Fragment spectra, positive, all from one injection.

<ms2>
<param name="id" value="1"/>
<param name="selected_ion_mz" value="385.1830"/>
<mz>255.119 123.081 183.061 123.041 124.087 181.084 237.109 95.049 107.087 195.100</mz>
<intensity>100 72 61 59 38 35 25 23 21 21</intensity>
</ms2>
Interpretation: Small ions: 107.087 C8H11+. Formula: undetermined. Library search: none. Elutes at 11.4 min.

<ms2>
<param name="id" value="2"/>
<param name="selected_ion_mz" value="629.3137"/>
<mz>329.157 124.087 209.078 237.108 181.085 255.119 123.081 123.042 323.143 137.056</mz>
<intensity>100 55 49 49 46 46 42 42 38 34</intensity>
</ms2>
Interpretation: Candidate ion formulas, none certain: C29H50NaO13+ (100% of fragment height). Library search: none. Elutes at 11.5 min.

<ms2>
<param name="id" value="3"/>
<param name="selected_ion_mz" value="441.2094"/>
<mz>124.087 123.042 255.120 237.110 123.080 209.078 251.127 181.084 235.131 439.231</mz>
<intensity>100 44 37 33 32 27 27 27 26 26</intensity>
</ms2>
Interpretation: Candidate ion formulas, none certain: C20H34NaO9+ (95% of fragment height). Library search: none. Elutes at 11.6 min.

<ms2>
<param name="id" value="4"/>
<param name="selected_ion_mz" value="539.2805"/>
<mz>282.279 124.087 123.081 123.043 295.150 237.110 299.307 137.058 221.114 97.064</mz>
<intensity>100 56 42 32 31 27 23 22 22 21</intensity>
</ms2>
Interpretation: Formula: undetermined. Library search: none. Elutes at 11.6 min.

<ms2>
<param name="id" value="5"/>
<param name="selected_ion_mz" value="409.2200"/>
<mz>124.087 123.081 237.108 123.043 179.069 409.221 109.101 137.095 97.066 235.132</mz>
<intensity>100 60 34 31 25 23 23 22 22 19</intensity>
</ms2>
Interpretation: Ion formula probably C20H34NaO7+. This spectrum alone may not be enough to confirm it. (p = 0.66). Elutes at 11.6 min.
Peak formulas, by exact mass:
  m/z 97.066 C6H9O+
  m/z 109.101 C8H13+
  m/z 137.095 C9H13O+
  m/z 409.221 C20H34NaO7+ precursor

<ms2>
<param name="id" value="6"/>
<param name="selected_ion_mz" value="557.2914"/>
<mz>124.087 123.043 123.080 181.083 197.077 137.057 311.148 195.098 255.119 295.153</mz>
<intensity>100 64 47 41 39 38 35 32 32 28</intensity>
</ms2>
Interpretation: Candidate ion formulas, none certain: C26H46NaO11+ (100% of fragment height). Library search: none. Elutes at 11.7 min.

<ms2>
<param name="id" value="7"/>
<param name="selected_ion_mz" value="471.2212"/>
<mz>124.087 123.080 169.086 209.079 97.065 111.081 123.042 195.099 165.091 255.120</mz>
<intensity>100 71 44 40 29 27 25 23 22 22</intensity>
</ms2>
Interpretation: Candidate ion formulas, none certain: C21H36NaO10+ (96% of fragment height). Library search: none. Elutes at 11.7 min.

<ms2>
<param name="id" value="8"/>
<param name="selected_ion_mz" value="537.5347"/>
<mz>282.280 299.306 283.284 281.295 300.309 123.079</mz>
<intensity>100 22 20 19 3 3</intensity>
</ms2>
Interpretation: [M+H]+ of C34H68N2O2; a weak lead is N-[2-(hexadecanoylamino)ethyl]hexadecanamide, CCCCCCCCCCCCCCCC(=O)NCCNC(=O)CCCCCCCCCCCCCCC or something close to it. Likely class: Fatty Acyls. (p = 0.68). Elutes at 11.8 min.
Peak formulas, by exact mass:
  m/z 281.295 C18H37N2+
  m/z 282.280 C18H36NO+
  m/z 299.306 C18H39N2O+
Possible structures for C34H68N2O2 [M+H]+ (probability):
  0.68 N-[2-(hexadecanoylamino)ethyl]hexadecanamide, CCCCCCCCCCCCCCCC(=O)NCCNC(=O)CCCCCCCCCCCCCCC
  0.32 something else

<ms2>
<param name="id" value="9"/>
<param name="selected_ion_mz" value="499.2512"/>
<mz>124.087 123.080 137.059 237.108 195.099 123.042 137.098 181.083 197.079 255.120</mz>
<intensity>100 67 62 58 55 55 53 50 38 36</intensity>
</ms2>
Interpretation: Ion formula probably C23H40NaO10+. (p = 0.56). Elutes at 11.8 min.

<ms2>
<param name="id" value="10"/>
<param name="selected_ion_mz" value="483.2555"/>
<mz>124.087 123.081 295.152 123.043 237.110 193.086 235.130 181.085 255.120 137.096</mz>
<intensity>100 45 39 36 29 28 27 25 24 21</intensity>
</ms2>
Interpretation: Candidate ion formulas, none certain: C20H39N2O11+ (88% of fragment height). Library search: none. Elutes at 11.8 min.

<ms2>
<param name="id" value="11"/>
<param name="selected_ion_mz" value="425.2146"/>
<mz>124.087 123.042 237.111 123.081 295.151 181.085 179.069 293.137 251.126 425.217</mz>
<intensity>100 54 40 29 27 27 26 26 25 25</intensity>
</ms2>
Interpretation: Likely formula C20H34O8 ([M+Na]+, ion C20H34NaO8+). This scan alone may not settle the call. (p = 0.86). Elutes at 11.8 min.
Peak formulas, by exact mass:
  m/z 293.137 C14H22NaO5+ (C6H12O3 lost)
  m/z 425.217 C20H34NaO8+ precursor

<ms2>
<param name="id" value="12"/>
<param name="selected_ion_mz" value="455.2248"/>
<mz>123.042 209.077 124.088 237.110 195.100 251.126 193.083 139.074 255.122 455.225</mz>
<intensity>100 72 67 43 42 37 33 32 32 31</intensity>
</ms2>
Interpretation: Ion formula probably C21H36NaO9+. This spectrum alone may not be enough to confirm it. (p = 0.59). Elutes at 11.9 min.

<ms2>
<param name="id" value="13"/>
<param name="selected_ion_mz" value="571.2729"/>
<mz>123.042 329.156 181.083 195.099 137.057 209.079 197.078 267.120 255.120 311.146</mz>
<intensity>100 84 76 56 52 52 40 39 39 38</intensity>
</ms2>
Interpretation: Candidate ion formulas, none certain: C26H44NaO12+ (95% of fragment height). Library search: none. Elutes at 11.9 min.

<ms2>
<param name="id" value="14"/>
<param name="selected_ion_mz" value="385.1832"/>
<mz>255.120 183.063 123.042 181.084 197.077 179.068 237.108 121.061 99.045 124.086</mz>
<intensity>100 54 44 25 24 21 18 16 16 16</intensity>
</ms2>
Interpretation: Ion formula probably C17H30NaO8+. (p = 0.60). Elutes at 12.0 min.
Peak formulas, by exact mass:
  m/z 99.045 C5H7O2+
  m/z 121.061 C6H10NaO+

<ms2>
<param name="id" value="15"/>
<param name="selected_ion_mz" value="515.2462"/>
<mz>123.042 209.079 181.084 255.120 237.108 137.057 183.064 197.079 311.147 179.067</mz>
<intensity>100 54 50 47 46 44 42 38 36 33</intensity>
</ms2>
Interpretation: Ion formula probably C21H35N6O9+. This spectrum alone may not be enough to confirm it. (p = 0.63). Elutes at 12.0 min.

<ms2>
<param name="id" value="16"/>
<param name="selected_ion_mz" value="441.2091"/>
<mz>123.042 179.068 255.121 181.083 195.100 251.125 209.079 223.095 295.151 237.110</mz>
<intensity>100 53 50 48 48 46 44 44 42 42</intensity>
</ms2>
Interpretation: Formula: undetermined. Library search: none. Elutes at 12.1 min.

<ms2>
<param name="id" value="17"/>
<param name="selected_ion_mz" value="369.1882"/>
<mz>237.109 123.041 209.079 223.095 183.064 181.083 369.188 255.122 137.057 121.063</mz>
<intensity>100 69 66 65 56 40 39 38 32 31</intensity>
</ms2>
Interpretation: Likely formula C17H30O7 ([M+Na]+, ion C17H30NaO7+). This scan alone may not settle the call. (p = 0.80). Elutes at 12.1 min.

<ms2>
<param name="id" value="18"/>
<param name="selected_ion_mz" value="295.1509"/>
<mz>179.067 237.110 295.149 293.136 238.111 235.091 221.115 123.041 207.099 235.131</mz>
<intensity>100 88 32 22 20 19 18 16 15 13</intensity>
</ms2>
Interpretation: Ion formula probably C14H24NaO5+. (p = 0.80). Elutes at 12.3 min.
Peak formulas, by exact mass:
  m/z 207.099 C10H16NaO3+ (C4H8O2 lost)
  m/z 221.115 C11H18NaO3+ (C3H6O2 lost)
Possible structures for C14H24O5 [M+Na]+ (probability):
  0.16 1,2-bis[(4S)-2,2-dimethyl-1,3-dioxolan-4-yl]but-3-en-2-ol, C=CC(O)(CC1COC(C)(C)O1)C1COC(C)(C)O1
  0.84 something else

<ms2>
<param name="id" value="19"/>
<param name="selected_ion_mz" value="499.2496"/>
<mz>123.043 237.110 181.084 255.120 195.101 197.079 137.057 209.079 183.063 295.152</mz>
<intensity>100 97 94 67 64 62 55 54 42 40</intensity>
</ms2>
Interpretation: Candidate ion formulas, none certain: C23H40NaO10+ (96% of fragment height). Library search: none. Elutes at 12.3 min.

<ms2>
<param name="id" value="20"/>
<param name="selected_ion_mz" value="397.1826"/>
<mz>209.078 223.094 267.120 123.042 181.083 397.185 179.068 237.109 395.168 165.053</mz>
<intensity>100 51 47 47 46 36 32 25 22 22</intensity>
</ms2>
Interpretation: Likely formula C18H30O8 ([M+Na]+, ion C18H30NaO8+). This scan alone may not settle the call. (p = 0.74). Elutes at 12.3 min.

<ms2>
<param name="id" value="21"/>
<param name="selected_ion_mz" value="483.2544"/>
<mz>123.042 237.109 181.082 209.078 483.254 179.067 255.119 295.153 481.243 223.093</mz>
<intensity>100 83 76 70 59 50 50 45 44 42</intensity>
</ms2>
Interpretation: Candidate ion formulas, none certain: C23H40NaO9+ (100% of fragment height). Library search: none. Elutes at 12.3 min.

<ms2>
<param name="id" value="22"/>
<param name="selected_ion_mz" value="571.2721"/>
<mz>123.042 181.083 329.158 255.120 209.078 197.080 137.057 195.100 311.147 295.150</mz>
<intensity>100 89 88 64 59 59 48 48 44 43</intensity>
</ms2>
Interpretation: Candidate ion formulas, none certain: C26H44NaO12+ (96% of fragment height). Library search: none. Elutes at 12.3 min.

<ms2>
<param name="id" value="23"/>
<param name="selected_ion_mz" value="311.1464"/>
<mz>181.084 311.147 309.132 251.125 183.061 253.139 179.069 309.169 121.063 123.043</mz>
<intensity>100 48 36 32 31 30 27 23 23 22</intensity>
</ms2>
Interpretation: Ion formula probably C14H24NaO6+. This spectrum alone may not be enough to confirm it. (p = 0.63). Elutes at 12.3 min.
Peak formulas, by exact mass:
  m/z 121.063 C6H10NaO+ (C8H14O5 lost)
  m/z 251.125 C12H20NaO4+ (C2H4O2 lost)
  m/z 253.139 C12H22NaO4+ (C2H2O2 lost)
  m/z 311.147 C14H24NaO6+ precursor

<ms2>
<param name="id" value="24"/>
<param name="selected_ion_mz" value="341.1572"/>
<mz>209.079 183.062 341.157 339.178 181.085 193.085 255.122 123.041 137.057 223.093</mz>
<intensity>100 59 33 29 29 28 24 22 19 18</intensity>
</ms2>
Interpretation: Ion formula probably C15H26NaO7+. This spectrum alone may not be enough to confirm it. (p = 0.69). Elutes at 12.3 min.

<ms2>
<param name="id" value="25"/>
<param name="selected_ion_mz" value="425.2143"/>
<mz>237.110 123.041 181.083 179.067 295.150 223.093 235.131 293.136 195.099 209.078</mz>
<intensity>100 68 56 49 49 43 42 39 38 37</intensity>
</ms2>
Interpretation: Likely formula C20H34O8 ([M+Na]+, ion C20H34NaO8+). (p = 0.89). Elutes at 12.4 min.
Peak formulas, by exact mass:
  m/z 293.136 C14H22NaO5+ (C6H12O3 lost)

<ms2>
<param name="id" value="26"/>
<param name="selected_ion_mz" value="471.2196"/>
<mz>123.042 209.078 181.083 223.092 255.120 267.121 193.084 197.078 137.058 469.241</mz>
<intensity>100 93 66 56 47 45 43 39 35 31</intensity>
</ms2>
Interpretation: Candidate ion formulas, none certain: C21H36NaO10+ (96% of fragment height). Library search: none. Elutes at 12.4 min.

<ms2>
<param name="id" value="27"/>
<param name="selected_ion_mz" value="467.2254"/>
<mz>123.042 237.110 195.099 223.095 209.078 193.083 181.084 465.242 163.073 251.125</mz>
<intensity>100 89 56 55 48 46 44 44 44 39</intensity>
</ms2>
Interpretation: Formula: undetermined. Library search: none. Elutes at 12.4 min.

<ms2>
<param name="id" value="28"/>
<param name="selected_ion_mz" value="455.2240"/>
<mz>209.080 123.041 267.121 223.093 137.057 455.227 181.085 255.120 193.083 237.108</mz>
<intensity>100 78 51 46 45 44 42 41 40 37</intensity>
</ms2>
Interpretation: Likely formula C21H36O9 ([M+Na]+, ion C21H36NaO9+). This scan alone may not settle the call. (p = 0.70). Elutes at 12.5 min.

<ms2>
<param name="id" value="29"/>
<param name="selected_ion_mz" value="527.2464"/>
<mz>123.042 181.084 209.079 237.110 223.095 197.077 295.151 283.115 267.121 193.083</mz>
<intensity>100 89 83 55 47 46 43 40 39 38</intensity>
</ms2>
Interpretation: Candidate ion formulas, none certain: C24H40NaO11+ (95% of fragment height). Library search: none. Elutes at 12.5 min.

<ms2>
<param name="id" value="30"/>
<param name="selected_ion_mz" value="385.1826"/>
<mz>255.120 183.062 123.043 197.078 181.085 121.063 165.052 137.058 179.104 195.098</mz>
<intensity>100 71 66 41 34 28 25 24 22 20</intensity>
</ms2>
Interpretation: Ion formula probably C17H30NaO8+. (p = 0.60). Elutes at 12.5 min.
Peak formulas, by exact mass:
  m/z 121.063 C6H10NaO+
  m/z 165.052 C7H10NaO3+
  m/z 179.104 C9H16NaO2+

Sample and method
Organism or sample type: Homo sapiens
MS platform: maXis
Material: feces (swab extract)
Extract: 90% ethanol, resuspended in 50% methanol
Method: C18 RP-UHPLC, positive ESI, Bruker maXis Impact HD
Project: feeding study
